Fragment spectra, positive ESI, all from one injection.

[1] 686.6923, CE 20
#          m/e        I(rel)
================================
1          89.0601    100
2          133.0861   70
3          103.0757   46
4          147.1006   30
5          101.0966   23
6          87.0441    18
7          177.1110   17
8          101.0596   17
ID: Small ions: 89.0601 C4H9O2+, 87.0441 C4H7O2+. Often a marker: 89.0601 (polyethylene glycol unit); isomers are possible. Formula: undetermined. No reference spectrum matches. The spectrum may be mixed. It comes off at 3.4 min.

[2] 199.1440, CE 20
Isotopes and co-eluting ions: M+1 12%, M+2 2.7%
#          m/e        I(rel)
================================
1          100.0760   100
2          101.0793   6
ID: Composition C10H19N2O2+; not identified further. It comes off at 3.5 min.
Assigned peaks: 100.0760 C5H10NO+ (loss of C5H9NO)

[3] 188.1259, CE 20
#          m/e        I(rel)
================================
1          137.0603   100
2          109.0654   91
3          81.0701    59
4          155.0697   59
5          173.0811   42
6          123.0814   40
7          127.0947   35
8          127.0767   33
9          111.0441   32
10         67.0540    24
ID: Tentative composition C9H18NO3+. This ion alone may not settle the call. The spectrum may be mixed. It comes off at 3.5 min.
Assigned peaks: 67.0540 C5H7+; 81.0701 C6H9+; 109.0654 C7H9O+ (loss of C2H9NO2); 111.0441 C6H7O2+ (loss of C3H11NO); 123.0814 C8H11O+ (loss of CH7NO2); 127.0767 C7H11O2+ (loss of C2H7NO)

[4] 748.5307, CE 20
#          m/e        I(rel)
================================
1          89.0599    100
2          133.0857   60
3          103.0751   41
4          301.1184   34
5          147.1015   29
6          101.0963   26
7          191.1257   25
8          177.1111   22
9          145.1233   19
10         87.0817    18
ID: Small ions: 89.0599 C4H9O2+. Often a marker: 89.0599 (polyethylene glycol unit); isomers are possible. Candidate ion formulas, none certain: C41H75NNaO9+ (score 0.25, explains 100%). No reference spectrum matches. The spectrum may be mixed. It comes off at 3.6 min.

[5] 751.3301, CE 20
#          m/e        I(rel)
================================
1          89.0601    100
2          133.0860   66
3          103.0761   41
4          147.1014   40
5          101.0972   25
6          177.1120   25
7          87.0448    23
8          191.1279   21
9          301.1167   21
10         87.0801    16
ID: Small ions: 89.0601 C4H9O2+, 87.0448 C4H7O2+. Often a marker: 89.0601 (polyethylene glycol unit); isomers are possible. Candidate ion formulas, none certain: C39H52NaO13+ (score 0.09, explains 100%). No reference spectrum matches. The spectrum may be mixed. It comes off at 3.6 min.

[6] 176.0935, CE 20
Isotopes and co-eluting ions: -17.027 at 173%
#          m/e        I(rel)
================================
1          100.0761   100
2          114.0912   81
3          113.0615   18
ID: Composition C7H14NO4+; not identified further. A better scan would help confirm this. It comes off at 3.6 min.
Assigned peaks: 100.0761 C5H10NO+ (loss of C2H4O3); 113.0615 C6H9O2+ (loss of CH5NO2); 114.0912 C6H12NO+ (loss of CH2O3)
Chance of each structure for C7H13NO4 [M+H]+: 2-aminoheptanedioic acid, NC(CCCCC(=O)O)C(=O)O: 10%; something else: 90%

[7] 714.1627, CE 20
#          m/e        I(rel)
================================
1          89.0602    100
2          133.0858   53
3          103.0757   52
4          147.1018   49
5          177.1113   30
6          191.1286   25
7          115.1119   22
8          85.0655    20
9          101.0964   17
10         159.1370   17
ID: Small ions: 89.0602 C4H9O2+. Often a marker: 89.0602 (polyethylene glycol unit); isomers are possible. Candidate ion formulas, none certain: C33H32NO17+ (score 0.19, explains 100%); C40H28NO12+ (score 0.12, explains 100%). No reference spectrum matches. The spectrum may be mixed. It comes off at 3.7 min.

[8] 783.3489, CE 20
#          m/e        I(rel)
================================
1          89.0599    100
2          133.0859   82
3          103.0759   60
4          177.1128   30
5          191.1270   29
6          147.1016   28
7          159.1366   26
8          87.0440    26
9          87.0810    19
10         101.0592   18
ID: Small ions: 89.0599 C4H9O2+, 87.0440 C4H7O2+. Often a marker: 89.0599 (polyethylene glycol unit); isomers are possible. Formula: undetermined. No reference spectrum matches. The spectrum may be mixed. It comes off at 3.7 min.

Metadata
Organism: Homo sapiens
Mass spectrometer: Bruker Impact II QqTOF
Method: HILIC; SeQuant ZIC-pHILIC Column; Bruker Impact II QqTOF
Clinical group: compensated NAFLD-related cirrhosis
Material: serum
Sample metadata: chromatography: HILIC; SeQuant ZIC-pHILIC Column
Dataset: Cirrhosis-related metabolomics study
